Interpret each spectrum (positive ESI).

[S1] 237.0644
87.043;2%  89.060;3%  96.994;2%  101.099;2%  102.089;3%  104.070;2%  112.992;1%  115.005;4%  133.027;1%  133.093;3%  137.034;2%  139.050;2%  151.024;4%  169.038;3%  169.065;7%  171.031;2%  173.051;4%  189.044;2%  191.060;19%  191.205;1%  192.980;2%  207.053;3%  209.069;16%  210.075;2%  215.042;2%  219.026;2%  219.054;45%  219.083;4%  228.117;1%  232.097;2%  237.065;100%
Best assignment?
Reads as metal adduct ion. Estimated probability 0.87. Elutes at 0.9 min.

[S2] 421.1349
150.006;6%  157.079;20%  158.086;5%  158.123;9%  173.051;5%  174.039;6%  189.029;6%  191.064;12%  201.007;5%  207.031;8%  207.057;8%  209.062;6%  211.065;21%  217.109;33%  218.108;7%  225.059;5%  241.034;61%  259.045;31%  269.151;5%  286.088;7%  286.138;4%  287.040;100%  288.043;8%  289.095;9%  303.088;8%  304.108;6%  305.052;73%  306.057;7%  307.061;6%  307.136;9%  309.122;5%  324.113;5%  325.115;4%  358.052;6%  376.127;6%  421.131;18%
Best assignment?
Tentative formulas, best first: C16H26N2O9P+ (score 0.10, explains 97%). Elutes at 1.0 min.

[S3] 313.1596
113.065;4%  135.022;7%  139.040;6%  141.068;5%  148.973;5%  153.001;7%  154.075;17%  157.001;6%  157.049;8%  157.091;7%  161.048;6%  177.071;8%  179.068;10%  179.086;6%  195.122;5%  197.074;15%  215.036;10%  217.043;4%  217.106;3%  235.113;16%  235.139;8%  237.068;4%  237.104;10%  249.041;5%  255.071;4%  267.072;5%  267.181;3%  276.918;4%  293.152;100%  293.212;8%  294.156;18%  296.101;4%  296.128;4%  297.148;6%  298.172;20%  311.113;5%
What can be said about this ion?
Mass differences fit HF to 293.152, C6H6 to 235.113. Elutes at 1.0 min.

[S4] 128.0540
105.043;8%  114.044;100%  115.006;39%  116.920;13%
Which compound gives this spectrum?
The ion is C6H10NS+. This scan alone may not settle the call. Much of the strong signal is not assigned to this ion. Elutes at 1.0 min.

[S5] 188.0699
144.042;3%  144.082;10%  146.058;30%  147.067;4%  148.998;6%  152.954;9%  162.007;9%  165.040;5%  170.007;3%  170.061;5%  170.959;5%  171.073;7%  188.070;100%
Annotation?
The ion is C11H10NO2+. Elutes at 1.1 min.

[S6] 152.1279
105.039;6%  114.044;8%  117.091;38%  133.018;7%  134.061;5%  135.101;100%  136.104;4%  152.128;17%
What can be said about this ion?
C6H18NO3+; most likely C6H14O3 as [M+NH4]+. No structure assigned. Estimated probability 0.81. Elutes at 0.9 min.
Chance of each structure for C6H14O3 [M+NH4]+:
- 1,1'-oxydi-2-propanol, CC(O)COCC(C)O, p=17%
- poly(propylene glycol) macromolecule, CC(O)COC(C)CO, p=12%
- 3-(3-hydroxypropoxy)propan-1-ol, OCCCOCCCO, p=7%
- something else, p=64%
Peaks:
- 117.091: C6H13O2+ loss of H2O + NH3
- 135.101: C6H15O3+ loss of NH3
- 152.128: C6H18NO3+ (precursor)

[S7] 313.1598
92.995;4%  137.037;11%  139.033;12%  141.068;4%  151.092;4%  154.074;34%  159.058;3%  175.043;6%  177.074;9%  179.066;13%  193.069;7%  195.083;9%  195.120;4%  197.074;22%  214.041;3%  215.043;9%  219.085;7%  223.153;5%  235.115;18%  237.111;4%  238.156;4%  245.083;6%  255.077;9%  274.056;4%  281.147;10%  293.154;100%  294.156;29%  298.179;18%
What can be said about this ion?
Mass differences fit HF to 293.154, C6H6 to 235.115. Elutes at 1.0 min.

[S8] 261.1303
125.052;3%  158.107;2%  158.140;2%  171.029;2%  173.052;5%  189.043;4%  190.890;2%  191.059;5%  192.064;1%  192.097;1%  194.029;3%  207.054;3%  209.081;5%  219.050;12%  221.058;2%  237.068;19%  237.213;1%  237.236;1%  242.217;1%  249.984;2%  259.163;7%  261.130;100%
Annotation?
Best ion formula, uncertain: C10H22NaO6+. Another ion of the same compound would help confirm this. Elutes at 1.1 min.

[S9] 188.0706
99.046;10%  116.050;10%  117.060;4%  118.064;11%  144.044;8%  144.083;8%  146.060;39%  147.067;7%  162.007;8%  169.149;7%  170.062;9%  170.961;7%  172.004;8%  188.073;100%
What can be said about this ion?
Mass differences fit C2H2O to 146.060. Tentative formulas, best first: C11H10NO2+ (score 0.94, explains 53%). If C11H10NO2+: fragments: 146.060 C9H8NO+, 144.044 C9H6NO+, 118.064 C8H8N+, 116.050 C8H6N+, 99.046 C5H7O2+. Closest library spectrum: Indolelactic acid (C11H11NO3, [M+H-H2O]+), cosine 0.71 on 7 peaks; too weak to name it. Elutes at 1.1 min.

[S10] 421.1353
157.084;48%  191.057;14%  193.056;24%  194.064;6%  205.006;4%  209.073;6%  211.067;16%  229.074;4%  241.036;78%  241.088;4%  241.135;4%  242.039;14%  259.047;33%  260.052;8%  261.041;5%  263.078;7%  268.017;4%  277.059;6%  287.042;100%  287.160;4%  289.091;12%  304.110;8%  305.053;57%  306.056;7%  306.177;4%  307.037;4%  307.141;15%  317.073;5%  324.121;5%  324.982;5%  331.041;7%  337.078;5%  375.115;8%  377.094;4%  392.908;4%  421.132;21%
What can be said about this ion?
Mass differences fit C5H8O4 to 289.091. Tentative formulas, best first: C18H21N4O8+ (score 0.15, explains 94%). Elutes at 1.0 min.

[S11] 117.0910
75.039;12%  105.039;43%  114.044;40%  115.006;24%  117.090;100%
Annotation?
Best ion formula, uncertain: C6H13O2+. Elutes at 0.9 min.

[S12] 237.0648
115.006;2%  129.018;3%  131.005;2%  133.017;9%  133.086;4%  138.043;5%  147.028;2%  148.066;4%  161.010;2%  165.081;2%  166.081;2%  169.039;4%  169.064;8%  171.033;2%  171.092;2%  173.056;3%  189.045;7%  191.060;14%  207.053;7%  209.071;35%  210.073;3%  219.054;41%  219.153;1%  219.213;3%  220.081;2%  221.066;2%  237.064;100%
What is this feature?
Best ion formula, uncertain: C14H9N2O2+. This scan alone may not settle the call. Estimated probability 0.89. Elutes at 0.9 min.
Peaks:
- 169.064: C12H9O+ loss of C2N2O
- 191.060: C13H7N2+ loss of CH2O2
- 207.053: C13H7N2O+ loss of CH2O
- 209.071: C13H9N2O+ loss of CO
- 237.064: C14H9N2O2+ (precursor)

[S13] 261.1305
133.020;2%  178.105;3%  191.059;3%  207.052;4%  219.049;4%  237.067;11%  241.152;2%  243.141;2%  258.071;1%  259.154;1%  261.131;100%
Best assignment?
Best ion formula, uncertain: C10H22NaO6+. Another ion of the same compound would help confirm this. Elutes at 1.0 min.

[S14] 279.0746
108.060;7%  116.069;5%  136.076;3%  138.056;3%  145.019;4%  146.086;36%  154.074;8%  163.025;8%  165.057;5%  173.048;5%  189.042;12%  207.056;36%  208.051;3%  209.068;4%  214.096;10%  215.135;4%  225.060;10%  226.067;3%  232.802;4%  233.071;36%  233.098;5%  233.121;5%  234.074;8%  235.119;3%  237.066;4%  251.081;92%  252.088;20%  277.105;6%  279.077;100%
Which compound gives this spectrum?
Best ion formula, uncertain: C16H11N2O3+. This scan alone may not settle the call. Estimated probability 0.73. Elutes at 0.9 min.
Peaks:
- 207.056: C13H7N2O+ loss of C3H4O2
- 233.071: C15H9N2O+ loss of CH2O2
- 237.066: C14H9N2O2+ loss of C2H2O
- 251.081: C15H11N2O2+ loss of CO
- 279.077: C16H11N2O3+ (precursor)

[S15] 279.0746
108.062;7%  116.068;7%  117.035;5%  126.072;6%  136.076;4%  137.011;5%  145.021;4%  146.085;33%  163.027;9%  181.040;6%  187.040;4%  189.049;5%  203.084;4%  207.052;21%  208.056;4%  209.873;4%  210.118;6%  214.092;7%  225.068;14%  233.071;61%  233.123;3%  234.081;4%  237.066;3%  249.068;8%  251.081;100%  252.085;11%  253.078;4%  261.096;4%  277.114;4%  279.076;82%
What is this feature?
Best ion formula, uncertain: C14H12N2NaO3+. Estimated probability 0.51. Elutes at 0.9 min.
Peaks:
- 117.035: C8H5O+
- 136.076: C8H10NO+
- 207.052: C11H8N2NaO+ loss of C3H4O2
- 225.068: C13H9N2O2+ loss of CH3NaO
- 233.071: C13H10N2NaO+ loss of CH2O2
- 251.081: C13H12N2NaO2+ loss of CO
- 279.076: C14H12N2NaO3+ (precursor)

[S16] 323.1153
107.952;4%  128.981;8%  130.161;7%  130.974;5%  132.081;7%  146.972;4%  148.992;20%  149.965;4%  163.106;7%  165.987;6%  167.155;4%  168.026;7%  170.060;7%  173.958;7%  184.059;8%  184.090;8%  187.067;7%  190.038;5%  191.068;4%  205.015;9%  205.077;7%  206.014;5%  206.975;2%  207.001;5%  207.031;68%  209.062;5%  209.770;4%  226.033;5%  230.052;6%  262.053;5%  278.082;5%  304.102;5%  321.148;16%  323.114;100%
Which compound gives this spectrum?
Small ions: 163.106 C6H15N2O3+. Elutes at 1.0 min.

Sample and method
Species: Homo sapiens
MS platform: maXis
Study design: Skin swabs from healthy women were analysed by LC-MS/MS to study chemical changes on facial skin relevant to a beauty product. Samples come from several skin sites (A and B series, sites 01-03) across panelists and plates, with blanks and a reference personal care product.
This injection: method: C18 reverse phase, ESI positive, maXis; extract: ethanol-water 1:1; material: facial skin swab; clinical group: healthy
Dataset: Shiseido skin samples
